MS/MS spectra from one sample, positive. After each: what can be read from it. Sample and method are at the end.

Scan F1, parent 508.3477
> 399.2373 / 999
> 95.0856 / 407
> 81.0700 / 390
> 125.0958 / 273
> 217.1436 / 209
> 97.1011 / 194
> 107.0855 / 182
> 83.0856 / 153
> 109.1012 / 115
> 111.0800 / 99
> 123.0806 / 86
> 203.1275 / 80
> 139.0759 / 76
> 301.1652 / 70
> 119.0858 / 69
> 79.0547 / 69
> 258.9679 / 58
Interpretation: Tentative composition C23H51NNaO9+. This ion alone may not settle the call. RT 363 s.
Peak assignments: m/z 79.0547 C6H7+; m/z 81.0700 C6H9+; m/z 83.0856 C6H11+; m/z 95.0856 C7H11+; m/z 97.1011 C7H13+; m/z 107.0855 C8H11+; m/z 109.1012 C8H13+; m/z 111.0800 C7H11O+; m/z 119.0858 C9H11+; m/z 139.0759 C8H11O2+; m/z 203.1275 C10H19O4+; m/z 217.1436 C11H21O4+

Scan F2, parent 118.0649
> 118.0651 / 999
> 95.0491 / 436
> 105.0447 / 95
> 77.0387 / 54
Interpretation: Tentative composition C8H8N+. RT 367 s.

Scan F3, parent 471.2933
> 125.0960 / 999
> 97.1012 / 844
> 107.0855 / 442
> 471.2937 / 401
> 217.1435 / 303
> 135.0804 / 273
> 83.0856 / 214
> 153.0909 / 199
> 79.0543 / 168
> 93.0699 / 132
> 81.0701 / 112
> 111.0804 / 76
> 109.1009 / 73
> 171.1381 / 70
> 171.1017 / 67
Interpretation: Tentative composition C25H43O8+. This ion alone may not settle the call. RT 368 s.
Peak assignments: m/z 79.0543 C6H7+; m/z 81.0701 C6H9+; m/z 83.0856 C6H11+; m/z 93.0699 C7H9+; m/z 97.1012 C7H13+; m/z 107.0855 C8H11+; m/z 109.1009 C8H13+; m/z 111.0804 C7H11O+; m/z 153.0909 C9H13O2+; m/z 171.1017 C9H15O3+; m/z 171.1381 C10H19O2+; m/z 217.1435 C11H21O4+; m/z 471.2937 C25H43O8+ (precursor)

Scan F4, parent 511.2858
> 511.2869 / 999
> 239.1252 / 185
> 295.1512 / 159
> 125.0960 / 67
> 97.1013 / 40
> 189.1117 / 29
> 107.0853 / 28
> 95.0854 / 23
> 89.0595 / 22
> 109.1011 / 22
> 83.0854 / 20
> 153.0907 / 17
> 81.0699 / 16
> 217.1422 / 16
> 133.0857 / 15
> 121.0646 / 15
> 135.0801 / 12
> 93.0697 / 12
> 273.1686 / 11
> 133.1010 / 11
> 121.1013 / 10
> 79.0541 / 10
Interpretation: Likely formula C25H44O9 ([M+Na]+, ion C25H44NaO9+). This ion alone may not settle the call. RT 369 s.
Peak assignments: m/z 79.0541 C6H7+; m/z 81.0699 C6H9+; m/z 83.0854 C6H11+; m/z 89.0595 C4H9O2+; m/z 93.0697 C7H9+; m/z 95.0854 C7H11+; m/z 97.1013 C7H13+; m/z 107.0853 C8H11+; m/z 109.1011 C8H13+; m/z 121.0646 C8H9O+; m/z 133.0857 C6H13O3+; m/z 133.1010 C10H13+; m/z 153.0907 C9H13O2+; m/z 189.1117 C9H17O4+; m/z 239.1252 C11H20NaO4+; m/z 273.1686 C14H25O5+; m/z 295.1512 C14H24NaO5+; m/z 511.2869 C25H44NaO9+ (precursor)

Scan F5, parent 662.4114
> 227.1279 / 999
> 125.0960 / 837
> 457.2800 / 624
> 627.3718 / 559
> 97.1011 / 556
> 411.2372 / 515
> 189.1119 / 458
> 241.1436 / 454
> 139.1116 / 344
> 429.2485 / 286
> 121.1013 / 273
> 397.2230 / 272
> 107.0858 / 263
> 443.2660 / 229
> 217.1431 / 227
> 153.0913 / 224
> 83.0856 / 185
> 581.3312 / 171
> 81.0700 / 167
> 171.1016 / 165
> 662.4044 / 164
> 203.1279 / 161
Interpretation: Tentative composition C33H60NO12+. RT 370 s.
Peak assignments: m/z 81.0700 C6H9+; m/z 83.0856 C6H11+; m/z 97.1011 C7H13+; m/z 107.0858 C8H11+; m/z 139.1116 C9H15O+; m/z 153.0913 C9H13O2+; m/z 171.1016 C9H15O3+; m/z 189.1119 C9H17O4+; m/z 203.1279 C10H19O4+; m/z 217.1431 C11H21O4+; m/z 227.1279 C12H19O4+; m/z 241.1436 C13H21O4+; m/z 397.2230 C21H33O7+; m/z 411.2372 C22H35O7+; m/z 429.2485 C22H37O8+; m/z 443.2660 C23H39O8+; m/z 457.2800 C24H41O8+; m/z 581.3312 C31H49O10+ loss of C2H11NO2; m/z 627.3718 C33H55O11+ loss of H2O + NH3; m/z 662.4044 C33H60NO12+ (precursor)

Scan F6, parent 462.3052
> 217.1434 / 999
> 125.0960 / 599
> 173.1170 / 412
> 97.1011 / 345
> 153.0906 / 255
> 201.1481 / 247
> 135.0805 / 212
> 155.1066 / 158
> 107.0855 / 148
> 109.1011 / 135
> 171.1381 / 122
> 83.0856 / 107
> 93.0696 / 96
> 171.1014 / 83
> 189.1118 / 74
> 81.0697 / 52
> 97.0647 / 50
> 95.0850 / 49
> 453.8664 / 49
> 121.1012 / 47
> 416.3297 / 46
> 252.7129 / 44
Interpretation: Formula candidates: C23H44NO8+, score 0.71. Top candidate: [M+NH4]+ of C23H40O8. Under C23H44NO8+: peaks explained: 217.1434 C11H21O4+, 201.1481 C11H21O3+, 189.1118 C9H17O4+, 173.1170 C9H17O3+, 171.1381 C10H19O2+, 171.1014 C9H15O3+, 155.1066 C9H15O2+, 153.0906 C9H13O2+, 109.1011 C8H13+, 107.0855 C8H11+, 97.1011 C7H13+, 97.0647 C6H9O+, 95.0850 C7H11+, 93.0696 C7H9+, 83.0856 C6H11+, 81.0697 C6H9+. RT 373 s.

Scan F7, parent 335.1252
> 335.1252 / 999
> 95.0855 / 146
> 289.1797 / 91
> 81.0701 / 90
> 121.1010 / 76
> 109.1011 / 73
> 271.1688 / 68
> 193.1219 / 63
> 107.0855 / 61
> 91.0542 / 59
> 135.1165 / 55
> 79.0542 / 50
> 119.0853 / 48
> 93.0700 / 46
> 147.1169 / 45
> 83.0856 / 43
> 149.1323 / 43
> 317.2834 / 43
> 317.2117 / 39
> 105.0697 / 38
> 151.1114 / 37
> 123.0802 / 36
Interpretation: Tentative composition C19H20NaO4+. RT 374 s.
Peak assignments: m/z 79.0542 C6H7+; m/z 81.0701 C6H9+; m/z 83.0856 C6H11+; m/z 91.0542 C7H7+; m/z 93.0700 C7H9+; m/z 95.0855 C7H11+; m/z 105.0697 C8H9+; m/z 107.0855 C8H11+; m/z 109.1011 C8H13+; m/z 119.0853 C9H11+; m/z 135.1165 C10H15+; m/z 147.1169 C11H15+; m/z 149.1323 C11H17+; m/z 151.1114 C10H15O+; m/z 193.1219 C12H17O2+; m/z 335.1252 C19H20NaO4+ (precursor)

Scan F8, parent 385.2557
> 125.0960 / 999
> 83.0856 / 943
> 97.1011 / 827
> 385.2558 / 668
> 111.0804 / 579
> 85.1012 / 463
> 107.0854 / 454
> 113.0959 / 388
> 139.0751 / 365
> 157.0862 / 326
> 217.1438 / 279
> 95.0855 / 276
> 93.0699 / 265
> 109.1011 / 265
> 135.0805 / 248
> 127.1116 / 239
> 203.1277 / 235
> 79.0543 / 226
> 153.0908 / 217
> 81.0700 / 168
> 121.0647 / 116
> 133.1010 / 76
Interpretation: Likely formula C19H38O6 ([M+Na]+, ion C19H38NaO6+). This ion alone may not settle the call. RT 375 s.
Peak assignments: m/z 79.0543 C6H7+; m/z 81.0700 C6H9+; m/z 83.0856 C6H11+; m/z 85.1012 C6H13+; m/z 93.0699 C7H9+; m/z 95.0855 C7H11+; m/z 97.1011 C7H13+; m/z 107.0854 C8H11+; m/z 109.1011 C8H13+; m/z 111.0804 C7H11O+; m/z 113.0959 C7H13O+; m/z 121.0647 C8H9O+; m/z 127.1116 C8H15O+; m/z 133.1010 C10H13+; m/z 139.0751 C8H11O2+; m/z 153.0908 C9H13O2+; m/z 157.0862 C8H13O3+; m/z 203.1277 C10H19O4+; m/z 217.1438 C11H21O4+; m/z 385.2558 C19H38NaO6+ (precursor)

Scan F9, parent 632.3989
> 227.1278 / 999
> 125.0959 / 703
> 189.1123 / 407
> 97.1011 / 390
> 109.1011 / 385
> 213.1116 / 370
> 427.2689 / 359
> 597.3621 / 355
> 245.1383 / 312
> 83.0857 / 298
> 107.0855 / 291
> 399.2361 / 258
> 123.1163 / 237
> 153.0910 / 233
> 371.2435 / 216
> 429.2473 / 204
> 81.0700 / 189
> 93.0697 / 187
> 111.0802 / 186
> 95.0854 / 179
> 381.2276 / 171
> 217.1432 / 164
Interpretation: Likely formula C32H54O11 ([M+NH4]+, ion C32H58NO11+). RT 376 s.
Peak assignments: m/z 81.0700 C6H9+; m/z 83.0857 C6H11+; m/z 93.0697 C7H9+; m/z 95.0854 C7H11+; m/z 97.1011 C7H13+; m/z 107.0855 C8H11+; m/z 109.1011 C8H13+; m/z 111.0802 C7H11O+; m/z 123.1163 C9H15+; m/z 153.0910 C9H13O2+; m/z 189.1123 C9H17O4+; m/z 213.1116 C11H17O4+; m/z 217.1432 C11H21O4+; m/z 227.1278 C12H19O4+; m/z 245.1383 C12H21O5+; m/z 371.2435 C20H35O6+; m/z 381.2276 C21H33O6+; m/z 399.2361 C21H35O7+; m/z 427.2689 C23H39O7+; m/z 429.2473 C22H37O8+; m/z 597.3621 C32H53O10+ loss of H2O + NH3

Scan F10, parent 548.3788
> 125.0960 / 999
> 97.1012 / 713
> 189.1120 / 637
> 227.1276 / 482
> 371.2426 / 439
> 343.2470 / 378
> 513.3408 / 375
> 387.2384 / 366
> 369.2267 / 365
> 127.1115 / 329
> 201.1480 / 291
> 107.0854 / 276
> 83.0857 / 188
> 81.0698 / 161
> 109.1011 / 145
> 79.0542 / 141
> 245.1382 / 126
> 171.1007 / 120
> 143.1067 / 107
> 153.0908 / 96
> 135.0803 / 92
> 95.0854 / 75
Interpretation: Tentative composition C28H54NO9+. RT 376 s.
Peak assignments: m/z 79.0542 C6H7+; m/z 81.0698 C6H9+; m/z 83.0857 C6H11+; m/z 95.0854 C7H11+; m/z 97.1012 C7H13+; m/z 107.0854 C8H11+; m/z 109.1011 C8H13+; m/z 127.1115 C8H15O+; m/z 143.1067 C8H15O2+; m/z 153.0908 C9H13O2+; m/z 171.1007 C9H15O3+; m/z 189.1120 C9H17O4+; m/z 201.1480 C11H21O3+; m/z 227.1276 C12H19O4+; m/z 245.1382 C12H21O5+; m/z 343.2470 C19H35O5+; m/z 371.2426 C20H35O6+; m/z 387.2384 C20H35O7+; m/z 513.3408 C28H49O8+ loss of H2O + NH3

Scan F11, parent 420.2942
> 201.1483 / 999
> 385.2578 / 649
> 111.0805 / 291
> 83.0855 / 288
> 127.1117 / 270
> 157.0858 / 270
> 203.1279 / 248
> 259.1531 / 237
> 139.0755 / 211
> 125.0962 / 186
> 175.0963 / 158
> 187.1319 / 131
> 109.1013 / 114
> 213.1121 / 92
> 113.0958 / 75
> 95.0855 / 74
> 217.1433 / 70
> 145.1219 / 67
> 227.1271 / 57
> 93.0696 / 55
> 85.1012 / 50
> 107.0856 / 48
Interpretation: Tentative composition C21H42NO7+. RT 376 s.
Peak assignments: m/z 83.0855 C6H11+; m/z 85.1012 C6H13+; m/z 93.0696 C7H9+; m/z 95.0855 C7H11+; m/z 107.0856 C8H11+; m/z 109.1013 C8H13+; m/z 111.0805 C7H11O+; m/z 113.0958 C7H13O+; m/z 127.1117 C8H15O+; m/z 139.0755 C8H11O2+; m/z 145.1219 C8H17O2+; m/z 157.0858 C8H13O3+; m/z 175.0963 C8H15O4+; m/z 187.1319 C10H19O3+; m/z 201.1483 C11H21O3+; m/z 203.1279 C10H19O4+; m/z 213.1121 C11H17O4+; m/z 217.1433 C11H21O4+; m/z 227.1271 C12H19O4+; m/z 259.1531 C13H23O5+; m/z 385.2578 C21H37O6+ loss of H2O + NH3

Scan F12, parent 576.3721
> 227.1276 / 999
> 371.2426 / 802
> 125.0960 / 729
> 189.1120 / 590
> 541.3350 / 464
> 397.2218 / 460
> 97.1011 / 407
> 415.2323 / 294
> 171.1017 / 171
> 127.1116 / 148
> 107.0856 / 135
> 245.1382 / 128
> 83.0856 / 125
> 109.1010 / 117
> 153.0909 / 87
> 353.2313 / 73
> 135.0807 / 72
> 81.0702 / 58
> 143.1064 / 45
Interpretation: Tentative composition C29H54NO10+. RT 377 s.
Peak assignments: m/z 81.0702 C6H9+; m/z 83.0856 C6H11+; m/z 97.1011 C7H13+; m/z 107.0856 C8H11+; m/z 109.1010 C8H13+; m/z 127.1116 C8H15O+; m/z 143.1064 C8H15O2+; m/z 153.0909 C9H13O2+; m/z 171.1017 C9H15O3+; m/z 189.1120 C9H17O4+; m/z 227.1276 C12H19O4+; m/z 245.1382 C12H21O5+; m/z 353.2313 C20H33O5+; m/z 371.2426 C20H35O6+; m/z 415.2323 C21H35O8+; m/z 541.3350 C29H49O9+ loss of H2O + NH3

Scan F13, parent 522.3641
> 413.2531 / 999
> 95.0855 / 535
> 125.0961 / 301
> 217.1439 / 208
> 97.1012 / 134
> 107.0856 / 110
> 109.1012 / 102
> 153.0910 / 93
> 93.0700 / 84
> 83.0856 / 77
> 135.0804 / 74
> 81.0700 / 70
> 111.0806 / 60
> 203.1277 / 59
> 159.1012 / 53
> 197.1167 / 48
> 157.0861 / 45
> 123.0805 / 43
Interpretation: Tentative composition C26H52NO9+. RT 377 s.
Peak assignments: m/z 81.0700 C6H9+; m/z 83.0856 C6H11+; m/z 93.0700 C7H9+; m/z 95.0855 C7H11+; m/z 97.1012 C7H13+; m/z 107.0856 C8H11+; m/z 109.1012 C8H13+; m/z 111.0806 C7H11O+; m/z 153.0910 C9H13O2+; m/z 157.0861 C8H13O3+; m/z 159.1012 C8H15O3+; m/z 197.1167 C11H17O3+; m/z 203.1277 C10H19O4+; m/z 217.1439 C11H21O4+

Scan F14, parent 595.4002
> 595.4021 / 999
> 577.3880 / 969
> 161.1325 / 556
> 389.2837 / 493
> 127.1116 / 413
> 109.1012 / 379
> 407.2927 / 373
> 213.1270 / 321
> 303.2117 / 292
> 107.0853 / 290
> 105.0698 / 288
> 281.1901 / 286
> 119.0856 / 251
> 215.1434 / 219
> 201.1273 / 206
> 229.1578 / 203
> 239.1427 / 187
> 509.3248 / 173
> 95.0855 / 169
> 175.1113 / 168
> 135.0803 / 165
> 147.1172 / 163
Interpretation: Tentative composition C37H55O6+. This ion alone may not settle the call. RT 377 s.
Peak assignments: m/z 95.0855 C7H11+; m/z 105.0698 C8H9+; m/z 107.0853 C8H11+; m/z 109.1012 C8H13+; m/z 119.0856 C9H11+; m/z 127.1116 C8H15O+; m/z 147.1172 C11H15+; m/z 161.1325 C12H17+; m/z 175.1113 C12H15O+; m/z 201.1273 C14H17O+; m/z 213.1270 C15H17O+; m/z 215.1434 C15H19O+; m/z 229.1578 C16H21O+; m/z 239.1427 C17H19O+; m/z 281.1901 C20H25O+; m/z 303.2117 C23H27+; m/z 389.2837 C28H37O+; m/z 407.2927 C28H39O2+; m/z 509.3248 C32H45O5+ loss of C5H10O; m/z 577.3880 C37H53O5+ loss of H2O; m/z 595.4021 C37H55O6+ (precursor)

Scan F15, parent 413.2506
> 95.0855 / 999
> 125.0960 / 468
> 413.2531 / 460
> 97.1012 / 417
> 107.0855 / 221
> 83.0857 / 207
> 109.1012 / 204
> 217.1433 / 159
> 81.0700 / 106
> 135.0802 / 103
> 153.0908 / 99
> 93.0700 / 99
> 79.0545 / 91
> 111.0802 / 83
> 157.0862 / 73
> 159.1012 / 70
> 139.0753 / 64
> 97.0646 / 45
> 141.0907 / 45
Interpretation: Formula candidates: C20H38NaO7+, score 0.20. By mass alone: 157.0862 C8H13O3+, 109.1012 C8H13+, 107.0855 C8H11+, 97.1012 C7H13+, 95.0855 C7H11+, 93.0700 C7H9+, 83.0857 C6H11+, 81.0700 C6H9+, 79.0545 C6H7+. RT 378 s.

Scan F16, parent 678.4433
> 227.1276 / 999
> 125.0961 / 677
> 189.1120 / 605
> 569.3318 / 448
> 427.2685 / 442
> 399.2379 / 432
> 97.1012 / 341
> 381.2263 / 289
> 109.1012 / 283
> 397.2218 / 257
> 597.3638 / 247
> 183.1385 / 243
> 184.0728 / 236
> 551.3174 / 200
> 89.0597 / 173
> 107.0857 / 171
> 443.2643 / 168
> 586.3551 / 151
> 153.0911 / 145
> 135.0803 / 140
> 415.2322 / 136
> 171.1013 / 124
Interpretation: By mass alone: 109.1012 C8H13+, 107.0857 C8H11+, 97.1012 C7H13+, 89.0597 C4H9O2+. RT 378 s.

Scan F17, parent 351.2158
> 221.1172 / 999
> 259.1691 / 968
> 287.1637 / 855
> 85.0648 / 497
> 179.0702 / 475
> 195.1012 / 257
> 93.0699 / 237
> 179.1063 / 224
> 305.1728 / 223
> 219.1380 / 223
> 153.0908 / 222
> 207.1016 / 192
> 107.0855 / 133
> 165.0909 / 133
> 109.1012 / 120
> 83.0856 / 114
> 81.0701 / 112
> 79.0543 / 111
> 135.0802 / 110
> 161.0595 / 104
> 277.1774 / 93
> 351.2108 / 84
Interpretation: Likely formula C20H30O5 ([M+H]+, ion C20H31O5+). This scan alone may not settle the call. RT 380 s.
Peak assignments: m/z 79.0543 C6H7+; m/z 81.0701 C6H9+; m/z 83.0856 C6H11+; m/z 85.0648 C5H9O+; m/z 93.0699 C7H9+; m/z 107.0855 C8H11+; m/z 109.1012 C8H13+; m/z 153.0908 C9H13O2+; m/z 161.0595 C10H9O2+; m/z 165.0909 C10H13O2+; m/z 179.0702 C10H11O3+; m/z 179.1063 C11H15O2+; m/z 195.1012 C11H15O3+; m/z 207.1016 C12H15O3+; m/z 219.1380 C14H19O2+; m/z 221.1172 C13H17O3+; m/z 259.1691 C17H23O2+ loss of C3H8O3; m/z 287.1637 C18H23O3+ loss of C2H8O2

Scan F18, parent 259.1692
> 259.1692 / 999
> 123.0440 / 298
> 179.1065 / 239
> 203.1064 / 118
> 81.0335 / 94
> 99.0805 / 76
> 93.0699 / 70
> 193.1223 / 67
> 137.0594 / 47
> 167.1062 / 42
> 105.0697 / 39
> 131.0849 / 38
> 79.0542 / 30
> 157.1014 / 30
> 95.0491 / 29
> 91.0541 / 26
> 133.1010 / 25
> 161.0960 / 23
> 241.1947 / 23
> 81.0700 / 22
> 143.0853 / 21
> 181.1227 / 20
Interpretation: Tentative composition C17H23O2+. RT 382 s.
Peak assignments: m/z 79.0542 C6H7+; m/z 81.0335 C5H5O+; m/z 81.0700 C6H9+; m/z 91.0541 C7H7+; m/z 93.0699 C7H9+; m/z 95.0491 C6H7O+; m/z 99.0805 C6H11O+; m/z 105.0697 C8H9+; m/z 123.0440 C7H7O2+; m/z 131.0849 C10H11+; m/z 133.1010 C10H13+; m/z 137.0594 C8H9O2+; m/z 143.0853 C11H11+; m/z 157.1014 C12H13+; m/z 161.0960 C11H13O+ loss of C6H10O; m/z 167.1062 C10H15O2+ loss of C7H8; m/z 179.1065 C11H15O2+ loss of C6H8; m/z 181.1227 C11H17O2+ loss of C6H6; m/z 193.1223 C12H17O2+ loss of C5H6; m/z 203.1064 C13H15O2+ loss of C4H8; m/z 259.1692 C17H23O2+ (precursor)

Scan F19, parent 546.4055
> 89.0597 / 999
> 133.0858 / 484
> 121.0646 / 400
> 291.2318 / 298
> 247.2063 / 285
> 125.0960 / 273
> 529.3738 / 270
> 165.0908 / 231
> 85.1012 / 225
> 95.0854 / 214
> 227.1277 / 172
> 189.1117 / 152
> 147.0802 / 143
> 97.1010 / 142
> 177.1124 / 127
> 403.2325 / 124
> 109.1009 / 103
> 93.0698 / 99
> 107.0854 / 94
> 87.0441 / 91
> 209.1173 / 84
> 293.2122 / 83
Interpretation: By mass alone: 133.0858 C6H13O3+, 109.1009 C8H13+, 107.0854 C8H11+, 97.1010 C7H13+, 95.0854 C7H11+, 93.0698 C7H9+, 89.0597 C4H9O2+, 87.0441 C4H7O2+, 85.1012 C6H13+. RT 384 s.

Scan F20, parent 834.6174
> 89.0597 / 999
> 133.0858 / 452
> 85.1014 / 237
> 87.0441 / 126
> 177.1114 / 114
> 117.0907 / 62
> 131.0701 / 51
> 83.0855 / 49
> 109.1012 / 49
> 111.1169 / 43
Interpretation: Tentatively CCCCCCCCCCCCCOCCOCCOCCOCCOCCOCCOCCOCCOCCOCCOCCOCCOCCOCCO or a related isomer (C41H84O15, [M+NH4]+). Class: Organooxygen compounds. RT 386 s.
Peak assignments: m/z 83.0855 C6H11+; m/z 85.1014 C6H13+; m/z 87.0441 C4H7O2+; m/z 89.0597 C4H9O2+; m/z 109.1012 C8H13+; m/z 111.1169 C8H15+; m/z 117.0907 C6H13O2+; m/z 131.0701 C6H11O3+; m/z 133.0858 C6H13O3+; m/z 177.1114 C8H17O4+
Chance of each structure for C41H84O15 [M+NH4]+: CCCCCCCCCCCCCOCCOCCOCCOCCOCCOCCOCCOCCOCCOCCOCCOCCOCCOCCO 0.37; CC(C)CCCCCCCCCCOCCOCCOCCOCCOCCOCCOCCOCCOCCOCCOCCOCCOCCOCCO 0.05; other 0.58

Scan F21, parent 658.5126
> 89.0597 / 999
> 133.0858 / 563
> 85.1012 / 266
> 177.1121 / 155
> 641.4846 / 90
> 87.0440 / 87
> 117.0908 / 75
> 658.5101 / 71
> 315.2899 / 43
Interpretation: Tentatively C13-Alcohol-10-ethoxylate, CCCCCCCCCCCCCOCCOCCOCCOCCOCCOCCOCCOCCOCCOCCO or a related isomer (C33H68O11, [M+NH4]+). Class: Organooxygen compounds. RT 387 s.
Peak assignments: m/z 85.1012 C6H13+; m/z 87.0440 C4H7O2+; m/z 89.0597 C4H9O2+; m/z 117.0908 C6H13O2+; m/z 133.0858 C6H13O3+; m/z 177.1121 C8H17O4+; m/z 315.2899 C19H39O3+; m/z 641.4846 C33H69O11+ loss of NH3; m/z 658.5101 C33H72NO11+ (precursor)
Chance of each structure for C33H68O11 [M+NH4]+: C13-Alcohol-10-ethoxylate, CCCCCCCCCCCCCOCCOCCOCCOCCOCCOCCOCCOCCOCCOCCO 0.41; CC(C)CCCCCCCCCCOCCOCCOCCOCCOCCOCCOCCOCCOCCOCCO 0.05; other 0.54

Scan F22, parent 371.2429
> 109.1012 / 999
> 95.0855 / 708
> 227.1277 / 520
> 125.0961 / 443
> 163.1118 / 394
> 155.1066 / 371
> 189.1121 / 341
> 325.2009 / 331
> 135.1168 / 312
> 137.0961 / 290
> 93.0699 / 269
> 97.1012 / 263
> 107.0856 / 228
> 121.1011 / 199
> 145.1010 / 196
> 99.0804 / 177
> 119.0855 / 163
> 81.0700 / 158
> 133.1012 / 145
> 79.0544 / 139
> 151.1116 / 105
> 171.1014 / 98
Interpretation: Likely formula C20H34O6 ([M+H]+, ion C20H35O6+). RT 387 s.
Peak assignments: m/z 79.0544 C6H7+; m/z 81.0700 C6H9+; m/z 93.0699 C7H9+; m/z 95.0855 C7H11+; m/z 97.1012 C7H13+; m/z 99.0804 C6H11O+; m/z 107.0856 C8H11+; m/z 109.1012 C8H13+; m/z 119.0855 C9H11+; m/z 133.1012 C10H13+; m/z 135.1168 C10H15+; m/z 137.0961 C9H13O+; m/z 145.1010 C11H13+; m/z 151.1116 C10H15O+; m/z 155.1066 C9H15O2+; m/z 163.1118 C11H15O+; m/z 171.1014 C9H15O3+; m/z 189.1121 C9H17O4+; m/z 227.1277 C12H19O4+; m/z 325.2009 C18H29O5+ loss of C2H6O

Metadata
Source given for the study: Homo sapiens
MS platform: Q Exactive
Sample: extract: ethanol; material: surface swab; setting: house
Dataset: Homechem LCMS data
MassIVE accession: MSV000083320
